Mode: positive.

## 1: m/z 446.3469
- LARGE, > 33 %: 236.1488 [C10H22NO5+], 446.3484 [C24H48NO6+ (precursor)]
- MEDIUM, 8–33 %: 428.3360
- SMALL, ≤ 8 %: 170.1887, 159.1573, 269.2205, 124.9424, 107.9574
Annotation?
Tentative composition C24H48NO6+. (p = 0.77). Elutes at 1897 s.

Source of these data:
Instrument: Q Exactive
This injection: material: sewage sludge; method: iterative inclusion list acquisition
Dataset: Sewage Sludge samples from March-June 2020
